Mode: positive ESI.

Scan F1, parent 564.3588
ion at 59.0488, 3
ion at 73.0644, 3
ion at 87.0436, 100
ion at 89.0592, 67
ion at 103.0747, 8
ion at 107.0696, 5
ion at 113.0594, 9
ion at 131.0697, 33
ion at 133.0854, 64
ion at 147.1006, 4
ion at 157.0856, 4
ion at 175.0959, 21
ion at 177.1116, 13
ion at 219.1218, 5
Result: [M+NH4]+ of C24H50O13, probably dodecaethylene glycol, OCCOCCOCCOCCOCCOCCOCCOCCOCCOCCOCCOCCO. Likely class: Organooxygen compounds. Elutes at 274 s.
Possible structures for C24H50O13 [M+NH4]+ (probability): dodecaethylene glycol, OCCOCCOCCOCCOCCOCCOCCOCCOCCOCCOCCOCCO, p=0.85; none of these, p=0.15
Peaks: 219.1218 = C10H19O5+; 177.1116 = C8H17O4+; 175.0959 = C8H15O4+; 131.0697 = C6H11O3+; 113.0594 = C6H9O2+; 107.0696 = C4H11O3+; 103.0747 = C5H11O2+; 89.0592 = C4H9O2+; 87.0436 = C4H7O2+

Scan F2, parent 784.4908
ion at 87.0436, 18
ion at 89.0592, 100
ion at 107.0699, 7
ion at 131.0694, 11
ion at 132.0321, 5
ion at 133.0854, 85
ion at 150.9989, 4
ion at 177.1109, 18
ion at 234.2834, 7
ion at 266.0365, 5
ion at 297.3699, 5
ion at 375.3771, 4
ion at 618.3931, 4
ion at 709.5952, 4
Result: [M+NH4]+ of C34H70O18, probably HO-PEG17-OH, OCCOCCOCCOCCOCCOCCOCCOCCOCCOCCOCCOCCOCCOCCOCCOCCOCCO. Likely class: Organooxygen compounds. Elutes at 279 s.
Possible structures for C34H70O18 [M+NH4]+ (probability): HO-PEG17-OH, OCCOCCOCCOCCOCCOCCOCCOCCOCCOCCOCCOCCOCCOCCOCCOCCOCCO, p=0.85; none of these, p=0.15
Peaks: 177.1109 = C8H17O4+; 131.0694 = C6H11O3+; 107.0699 = C4H11O3+; 89.0592 = C4H9O2+; 87.0436 = C4H7O2+

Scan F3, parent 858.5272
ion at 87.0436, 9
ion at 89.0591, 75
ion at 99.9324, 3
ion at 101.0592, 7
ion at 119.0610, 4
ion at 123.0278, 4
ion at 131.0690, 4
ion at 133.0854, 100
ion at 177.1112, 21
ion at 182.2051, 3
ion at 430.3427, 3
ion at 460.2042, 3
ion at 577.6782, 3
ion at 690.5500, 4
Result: Best ion formula, uncertain: C37H80NO20+. Elutes at 269 s.
Peaks: 177.1112 = C8H17O4+; 101.0592 = C5H9O2+; 89.0591 = C4H9O2+; 87.0436 = C4H7O2+

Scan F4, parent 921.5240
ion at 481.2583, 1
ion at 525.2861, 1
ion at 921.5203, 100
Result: C40H82NaO21+; most likely C40H82O21 as [M+Na]+. No structure assigned. Elutes at 296 s.
Possible structures for C40H82O21 [M+Na]+ (probability): OCCOCCOCCOCCOCCOCCOCCOCCOCCOCCOCCOCCOCCOCCOCCOCCOCCOCCOCCOCCO, p=0.41; none of these, p=0.59
Peaks: 921.5203 = precursor; 525.2861 = C22H46NaO12+; 481.2583 = C20H42NaO11+

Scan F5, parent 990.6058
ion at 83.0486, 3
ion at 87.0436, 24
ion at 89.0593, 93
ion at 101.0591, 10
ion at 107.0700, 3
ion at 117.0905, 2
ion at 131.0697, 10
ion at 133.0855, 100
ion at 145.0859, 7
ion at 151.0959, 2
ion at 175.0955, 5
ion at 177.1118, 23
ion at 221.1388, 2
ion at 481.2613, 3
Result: Fragments with one fitting formula: 131.0697 C6H11O3+, 101.0591 C5H9O2+, 89.0593 C4H9O2+, 87.0436 C4H7O2+. Often a marker: 89.0593 (polyethylene glycol unit); isomers are possible. Formula: undetermined. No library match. Elutes at 288 s.

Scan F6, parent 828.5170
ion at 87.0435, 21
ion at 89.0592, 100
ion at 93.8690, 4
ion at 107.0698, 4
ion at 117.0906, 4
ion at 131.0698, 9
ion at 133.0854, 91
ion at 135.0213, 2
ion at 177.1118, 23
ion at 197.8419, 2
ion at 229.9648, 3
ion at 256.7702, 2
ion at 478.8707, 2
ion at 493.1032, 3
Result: [M+NH4]+ of C36H74O19; best candidate, uncertain: OCCOCCOCCOCCOCCOCCOCCOCCOCCOCCOCCOCCOCCOCCOCCOCCOCCOCCO. Likely class: Organooxygen compounds. Elutes at 285 s.
Possible structures for C36H74O19 [M+NH4]+ (probability): OCCOCCOCCOCCOCCOCCOCCOCCOCCOCCOCCOCCOCCOCCOCCOCCOCCOCCO, p=0.69; none of these, p=0.31
Peaks: 177.1118 = C8H17O4+; 131.0698 = C6H11O3+; 107.0698 = C4H11O3+; 89.0592 = C4H9O2+; 87.0435 = C4H7O2+

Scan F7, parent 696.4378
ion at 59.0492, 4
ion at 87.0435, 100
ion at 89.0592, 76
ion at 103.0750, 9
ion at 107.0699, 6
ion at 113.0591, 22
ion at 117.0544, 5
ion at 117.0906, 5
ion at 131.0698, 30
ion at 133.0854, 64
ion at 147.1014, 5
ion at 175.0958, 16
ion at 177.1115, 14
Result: [M+NH4]+ of C30H62O16; best candidate, uncertain: HO-PEG15-OH, OCCOCCOCCOCCOCCOCCOCCOCCOCCOCCOCCOCCOCCOCCOCCO. Elutes at 297 s.
Possible structures for C30H62O16 [M+NH4]+ (probability): HO-PEG15-OH, OCCOCCOCCOCCOCCOCCOCCOCCOCCOCCOCCOCCOCCOCCOCCO, p=0.54; COC(COCCOCCOCCOCCOCCOCCOCCOCCOCCOCCOCCOCCOCCO)OC (in silico), p=0.03; none of these, p=0.43
Peaks: 177.1115 = C8H17O4+; 175.0958 = C8H15O4+; 147.1014 = C7H15O3+; 131.0698 = C6H11O3+; 117.0906 = C6H13O2+; 117.0544 = C5H9O3+; 113.0591 = C6H9O2+; 107.0699 = C4H11O3+; 103.0750 = C5H11O2+; 89.0592 = C4H9O2+; 87.0435 = C4H7O2+; 59.0492 = C3H7O+

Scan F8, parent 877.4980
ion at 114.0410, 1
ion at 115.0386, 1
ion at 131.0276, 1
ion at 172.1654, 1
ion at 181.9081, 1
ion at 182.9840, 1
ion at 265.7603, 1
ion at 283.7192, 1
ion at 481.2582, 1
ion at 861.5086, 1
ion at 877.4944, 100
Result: Best ion formula, uncertain: C38H78NaO20+. This ion alone may not settle the call. Elutes at 291 s.

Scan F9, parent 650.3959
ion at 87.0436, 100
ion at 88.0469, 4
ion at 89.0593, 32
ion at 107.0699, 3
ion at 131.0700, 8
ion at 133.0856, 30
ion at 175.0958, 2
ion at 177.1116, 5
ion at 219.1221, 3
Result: [M+NH4]+ of C28H56O15, probably CC(=O)OCCOCCOCCOCCOCCOCCOCCOCCOCCOCCOCCOCCOCCO. Likely class: Carboxylic acids and derivatives. Elutes at 293 s.
Possible structures for C28H56O15 [M+NH4]+ (probability): CC(=O)OCCOCCOCCOCCOCCOCCOCCOCCOCCOCCOCCOCCOCCO, p=0.75; none of these, p=0.25
Peaks: 177.1116 = C8H17O4+; 131.0700 = C6H11O3+; 89.0593 = C4H9O2+; 87.0436 = C4H7O2+

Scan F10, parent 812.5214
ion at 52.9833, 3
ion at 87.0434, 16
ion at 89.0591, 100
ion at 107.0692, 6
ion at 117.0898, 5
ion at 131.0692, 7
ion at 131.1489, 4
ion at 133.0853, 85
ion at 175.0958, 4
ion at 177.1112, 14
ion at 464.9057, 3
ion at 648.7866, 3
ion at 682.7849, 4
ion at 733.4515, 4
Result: C36H78NO18+; most likely C36H74O18 as [M+NH4]+. No structure assigned. Likely class: Organooxygen compounds. Elutes at 279 s.
Possible structures for C36H74O18 [M+NH4]+ (probability): CCC(COCCOCCOCCOCCOCCO)(COCCOCCOCCOCCOCCO)COCCOCCOCCOCCOCCO, p=0.30; CCC(COCCOCCOCCOCCO)(COCCOCCOCCOCCO)COCCOCCOCCOCCOCCOCCOCCO (in silico), p=0.05; CCC(CO)(COCCOCCOCCOCCOCCOCCOCCO)COCCOCCOCCOCCOCCOCCOCCOCCO (in silico), p=0.04; none of these, p=0.61
Peaks: 177.1112 = C8H17O4+; 131.0692 = C6H11O3+; 117.0898 = C6H13O2+; 107.0692 = C4H11O3+; 89.0591 = C4H9O2+; 87.0434 = C4H7O2+

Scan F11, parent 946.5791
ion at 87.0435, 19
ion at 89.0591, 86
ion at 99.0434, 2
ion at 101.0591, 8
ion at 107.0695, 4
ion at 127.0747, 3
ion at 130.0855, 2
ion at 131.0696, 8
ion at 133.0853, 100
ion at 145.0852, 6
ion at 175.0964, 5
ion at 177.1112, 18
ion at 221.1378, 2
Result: C41H88NO22+; most likely C41H84O22 as [M+NH4]+. No structure assigned. Elutes at 282 s.
Peaks: 177.1112 = C8H17O4+; 175.0964 = C8H15O4+; 145.0852 = C7H13O3+; 131.0696 = C6H11O3+; 107.0695 = C4H11O3+; 101.0591 = C5H9O2+; 89.0591 = C4H9O2+; 87.0435 = C4H7O2+

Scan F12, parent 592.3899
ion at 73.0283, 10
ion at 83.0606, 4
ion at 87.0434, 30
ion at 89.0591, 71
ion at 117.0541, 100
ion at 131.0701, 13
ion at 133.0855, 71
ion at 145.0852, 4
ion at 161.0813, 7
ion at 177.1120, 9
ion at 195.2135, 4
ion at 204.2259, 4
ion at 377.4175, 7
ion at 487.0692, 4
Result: [M+NH4]+ of C26H54O13; a weak lead is OCCOCCOCCOCCOCCOCCCCOCCOCCOCCOCCOCCOCCO or something close to it. Likely class: Organooxygen compounds. Elutes at 275 s.
Peaks: 177.1120 = C8H17O4+; 145.0852 = C7H13O3+; 131.0701 = C6H11O3+; 117.0541 = C5H9O3+; 89.0591 = C4H9O2+; 87.0434 = C4H7O2+; 73.0283 = C3H5O2+

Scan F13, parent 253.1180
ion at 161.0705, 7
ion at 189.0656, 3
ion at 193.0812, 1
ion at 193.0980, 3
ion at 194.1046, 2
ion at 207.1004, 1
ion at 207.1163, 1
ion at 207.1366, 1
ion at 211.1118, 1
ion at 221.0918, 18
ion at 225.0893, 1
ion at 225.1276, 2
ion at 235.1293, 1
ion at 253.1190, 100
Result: Mass differences fit CH4O to 221.0918. Candidate ion formulas, none certain: C12H17N2O4+ 0.90. The first would be C12H16N2O4 as [M+H]+. Assuming C12H17N2O4+: main product ions: 221.0918 C11H13N2O3+, 189.0656 C10H9N2O2+, 161.0705 C9H9N2O+. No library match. Elutes at 300 s.

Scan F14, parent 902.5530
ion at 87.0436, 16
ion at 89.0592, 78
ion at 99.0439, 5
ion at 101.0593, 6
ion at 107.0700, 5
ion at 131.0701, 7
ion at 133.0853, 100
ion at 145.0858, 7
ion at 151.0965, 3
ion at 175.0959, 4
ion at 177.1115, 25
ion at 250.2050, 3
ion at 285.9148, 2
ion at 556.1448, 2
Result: Best ion formula, uncertain: C39H84NO21+. Elutes at 276 s.
Peaks: 177.1115 = C8H17O4+; 145.0858 = C7H13O3+; 131.0701 = C6H11O3+; 107.0700 = C4H11O3+; 101.0593 = C5H9O2+; 99.0439 = C5H7O2+; 89.0592 = C4H9O2+; 87.0436 = C4H7O2+

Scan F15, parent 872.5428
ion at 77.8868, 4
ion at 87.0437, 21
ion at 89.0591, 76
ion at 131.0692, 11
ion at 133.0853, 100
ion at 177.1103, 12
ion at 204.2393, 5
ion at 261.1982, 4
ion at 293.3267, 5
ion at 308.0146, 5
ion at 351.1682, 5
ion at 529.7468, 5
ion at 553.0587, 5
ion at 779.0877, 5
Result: Fragments with one fitting formula: 89.0591 C4H9O2+, 87.0437 C4H7O2+. Often a marker: 89.0591 (polyethylene glycol unit); isomers are possible. Formula: undetermined. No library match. Elutes at 291 s.

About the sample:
Source given for the study: environmental samples
Acquired on: LTQ Orbitrap Elite
Material: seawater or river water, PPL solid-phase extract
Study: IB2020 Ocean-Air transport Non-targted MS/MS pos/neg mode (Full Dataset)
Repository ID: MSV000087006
